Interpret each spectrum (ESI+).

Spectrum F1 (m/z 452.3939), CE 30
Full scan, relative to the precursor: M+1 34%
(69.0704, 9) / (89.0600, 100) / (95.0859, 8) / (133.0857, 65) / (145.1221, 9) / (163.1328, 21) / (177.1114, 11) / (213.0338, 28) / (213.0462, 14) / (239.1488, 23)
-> C24H54NO6+; most likely C24H50O6 as [M+NH4]+. No structure assigned. Class: Organooxygen compounds. A better scan would help confirm this. Confidence 0.91. tR 19.4 min.
Ranked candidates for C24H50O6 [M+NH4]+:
CCCCCCCCCCCCCCOCCOCCOCCOCCOCCO, p=28%
CCCCCCCCCCCCC(C)OCCOCCOCCOCCOCCO (in silico), p=6%
other, p=66%
Fragment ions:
239.1488: C10H23O6+
163.1328: C8H19O3+
145.1221: C8H17O2+
95.0859: C7H11+
69.0704: C5H9+

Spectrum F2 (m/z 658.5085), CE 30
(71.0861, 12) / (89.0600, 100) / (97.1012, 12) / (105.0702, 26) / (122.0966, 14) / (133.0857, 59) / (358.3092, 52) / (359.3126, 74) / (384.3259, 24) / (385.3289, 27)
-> C33H72NO11+; most likely C33H68O11 as [M+NH4]+. No structure assigned. Confidence 0.74. The spectrum may be mixed. tR 19.4 min.
Ranked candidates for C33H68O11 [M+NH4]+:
C13-Alcohol-10-ethoxylate, CCCCCCCCCCCCCOCCOCCOCCOCCOCCOCCOCCOCCOCCOCCO, p=14%
other, p=86%
Fragment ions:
133.0857: C6H13O3+
105.0702: C8H9+
97.1012: C7H13+
89.0600: C4H9O2+
71.0861: C5H11+

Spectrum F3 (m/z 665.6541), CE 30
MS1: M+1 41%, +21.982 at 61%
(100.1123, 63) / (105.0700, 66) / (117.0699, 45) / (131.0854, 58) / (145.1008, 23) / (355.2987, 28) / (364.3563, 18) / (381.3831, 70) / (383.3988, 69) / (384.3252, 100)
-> C42H85N2O3+; most likely C42H84N2O3 as [M+H]+. No structure assigned. Confidence 0.78. tR 19.4 min.
Ranked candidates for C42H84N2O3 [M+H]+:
CCCCCCCCCCCCCCCCCC(=O)NCCCCCCNC(=O)CCCCCCCCCCC(O)CCCCCC (in silico), p=11%
other, p=89%
Fragment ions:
383.3988: C24H51N2O+
145.1008: C11H13+
131.0854: C10H11+
117.0699: C9H9+
105.0700: C8H9+
100.1123: C6H14N+

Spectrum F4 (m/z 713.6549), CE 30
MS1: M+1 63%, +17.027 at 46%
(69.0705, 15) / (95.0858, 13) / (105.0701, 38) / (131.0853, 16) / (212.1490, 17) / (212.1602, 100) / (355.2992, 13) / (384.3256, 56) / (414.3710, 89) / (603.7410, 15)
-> By mass alone: 131.0853 C10H11+, 105.0701 C8H9+, 95.0858 C7H11+. No confident formula. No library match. tR 19.5 min.

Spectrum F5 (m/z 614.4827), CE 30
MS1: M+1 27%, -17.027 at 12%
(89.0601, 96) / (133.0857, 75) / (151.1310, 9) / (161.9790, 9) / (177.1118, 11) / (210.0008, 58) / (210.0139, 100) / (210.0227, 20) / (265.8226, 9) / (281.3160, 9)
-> C31H68NO10+; most likely C31H64O10 as [M+NH4]+. No structure assigned. Confidence 0.74. tR 19.4 min.
Ranked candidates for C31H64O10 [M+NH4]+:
CCCCCCCCCCCCCOCCOCCOCCOCCOCCOCCOCCOCCOCCO, p=17%
CCCCCCCOCCOCCOCCOCCOCCOCCOCCOCCOCCOCCCCCC, p=4%
other, p=79%
Fragment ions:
177.1118: C8H17O4+
133.0857: C6H13O3+
89.0601: C4H9O2+

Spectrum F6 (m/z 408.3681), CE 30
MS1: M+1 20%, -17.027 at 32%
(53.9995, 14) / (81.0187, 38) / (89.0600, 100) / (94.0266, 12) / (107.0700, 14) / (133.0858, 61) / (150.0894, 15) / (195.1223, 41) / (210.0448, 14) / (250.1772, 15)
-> Tentatively 2-[2-[2-(2-tetradecoxyethoxy)ethoxy]ethoxy]ethanol, CCCCCCCCCCCCCCOCCOCCOCCOCCO or a related isomer (C22H46O5, [M+NH4]+). A better scan would help confirm this. Confidence 0.59. tR 19.5 min.
Ranked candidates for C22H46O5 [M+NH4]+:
2-[2-[2-(2-tetradecoxyethoxy)ethoxy]ethoxy]ethanol, CCCCCCCCCCCCCCOCCOCCOCCOCCO, p=59%
other, p=41%
Fragment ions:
195.1223: C8H19O5+
107.0700: C4H11O3+
81.0187: CH5O4+

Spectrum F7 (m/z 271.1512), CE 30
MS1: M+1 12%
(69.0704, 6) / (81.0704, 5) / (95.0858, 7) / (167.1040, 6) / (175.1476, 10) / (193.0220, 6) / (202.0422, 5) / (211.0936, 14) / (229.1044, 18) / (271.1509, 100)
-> Mass differences fit C3H6 to 229.1044. By mass alone: 95.0858 C7H11+, 81.0704 C6H9+, 69.0704 C5H9+. No confident formula. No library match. tR 19.4 min.

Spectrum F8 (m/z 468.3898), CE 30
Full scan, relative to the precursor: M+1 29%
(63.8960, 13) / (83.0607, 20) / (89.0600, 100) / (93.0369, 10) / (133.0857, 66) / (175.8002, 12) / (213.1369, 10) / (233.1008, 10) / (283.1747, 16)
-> C24H54NO7+; most likely C24H50O7 as [M+NH4]+. No structure assigned. Class: Organooxygen compounds. Confidence 0.73. tR 19.4 min.
Ranked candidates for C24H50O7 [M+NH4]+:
Hexaethylene glycol monododecyl ether, CCCCCCCCCCCCOCCOCCOCCOCCOCCOCCO, p=14%
CCCCCCCCCCC(C)OCCOCCOCCOCCOCCOCCO (in silico), p=10%
CC(C)CC(C)CC(CC(C)C)OCCOCCOCCOCCOCCOCCO, p=5%
other, p=71%
Fragment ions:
283.1747: C12H27O7+

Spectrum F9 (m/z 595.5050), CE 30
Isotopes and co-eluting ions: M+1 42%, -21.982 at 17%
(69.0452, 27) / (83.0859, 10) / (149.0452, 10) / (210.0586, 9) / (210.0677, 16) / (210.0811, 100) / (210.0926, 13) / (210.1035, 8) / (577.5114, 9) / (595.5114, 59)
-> By mass alone: 83.0859 C6H11+, 69.0452 C3H5N2+. No confident formula. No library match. tR 19.4 min.

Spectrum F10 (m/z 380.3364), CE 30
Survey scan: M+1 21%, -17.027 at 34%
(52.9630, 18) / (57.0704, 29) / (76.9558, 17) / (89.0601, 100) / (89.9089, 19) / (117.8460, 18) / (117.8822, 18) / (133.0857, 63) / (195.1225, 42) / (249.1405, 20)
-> Likely 3,6,9,12-Tetraoxatetracosan-1-ol, CCCCCCCCCCCCOCCOCCOCCOCCO or a close isomer (C20H42O5, [M+NH4]+). Class: Organooxygen compounds. Confidence 0.75. tR 19.5 min.
Ranked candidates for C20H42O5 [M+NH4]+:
3,6,9,12-Tetraoxatetracosan-1-ol, CCCCCCCCCCCCOCCOCCOCCOCCO, p=75%
other, p=25%
Fragment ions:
195.1225: C8H19O5+
57.0704: C4H9+

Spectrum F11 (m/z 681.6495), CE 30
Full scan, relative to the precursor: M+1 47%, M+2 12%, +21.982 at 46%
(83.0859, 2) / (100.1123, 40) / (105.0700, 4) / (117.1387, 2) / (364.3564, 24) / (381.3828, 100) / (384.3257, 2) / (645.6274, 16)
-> The ion is C42H85N2O4+. tR 19.5 min.

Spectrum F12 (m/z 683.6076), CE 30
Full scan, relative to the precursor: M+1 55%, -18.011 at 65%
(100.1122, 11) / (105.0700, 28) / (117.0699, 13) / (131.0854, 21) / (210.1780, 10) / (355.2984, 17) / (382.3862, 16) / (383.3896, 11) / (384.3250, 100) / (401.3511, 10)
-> By mass alone: 131.0854 C10H11+, 117.0699 C9H9+, 105.0700 C8H9+, 100.1122 C6H14N+. No confident formula. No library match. tR 19.5 min.

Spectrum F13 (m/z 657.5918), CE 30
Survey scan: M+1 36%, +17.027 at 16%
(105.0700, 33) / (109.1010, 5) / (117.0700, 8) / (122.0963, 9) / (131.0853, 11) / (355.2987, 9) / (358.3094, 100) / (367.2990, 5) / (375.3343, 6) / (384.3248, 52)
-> Best ion formula, uncertain: C42H77N2O3+. tR 19.5 min.

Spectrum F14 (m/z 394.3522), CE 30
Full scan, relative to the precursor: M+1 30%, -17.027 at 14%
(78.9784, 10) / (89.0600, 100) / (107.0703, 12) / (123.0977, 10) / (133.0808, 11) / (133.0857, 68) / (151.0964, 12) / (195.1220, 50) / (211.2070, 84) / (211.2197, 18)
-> Best ion formula, uncertain: C21H48NO5+. This spectrum alone may not be enough to confirm it. Confidence 0.82. tR 19.4 min.
Ranked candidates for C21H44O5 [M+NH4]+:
2-[2-[2-(2-tridecoxyethoxy)ethoxy]ethoxy]ethanol, CCCCCCCCCCCCCOCCOCCOCCOCCO, p=11%
other, p=89%
Fragment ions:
195.1220: C8H19O5+
151.0964: C6H15O4+
107.0703: C4H11O3+

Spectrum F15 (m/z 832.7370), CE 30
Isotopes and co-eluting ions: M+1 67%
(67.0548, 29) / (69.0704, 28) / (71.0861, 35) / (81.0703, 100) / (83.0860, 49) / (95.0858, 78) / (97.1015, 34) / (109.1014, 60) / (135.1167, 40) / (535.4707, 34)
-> C52H98NO6+; most likely C52H94O6 as [M+NH4]+. No structure assigned. Class: Glycerolipids. Confidence 0.81. tR 19.4 min.
Fragment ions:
135.1167: C10H15+
109.1014: C8H13+
97.1015: C7H13+
95.0858: C7H11+
83.0860: C6H11+
81.0703: C6H9+
71.0861: C5H11+
69.0704: C5H9+
67.0548: C5H7+

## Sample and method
Instrument: Thermo Q Exactive HF-X Orbitrap
Preparation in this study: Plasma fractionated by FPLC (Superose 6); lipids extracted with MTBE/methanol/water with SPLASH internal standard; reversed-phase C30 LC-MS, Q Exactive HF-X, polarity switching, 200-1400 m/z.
Sample: method: reversed phase C30, polarity switching; run type: pooled QC; material: Blood (plasma); sec fraction: QC Pool; sample source: Plasma VLDL Fraction
Project: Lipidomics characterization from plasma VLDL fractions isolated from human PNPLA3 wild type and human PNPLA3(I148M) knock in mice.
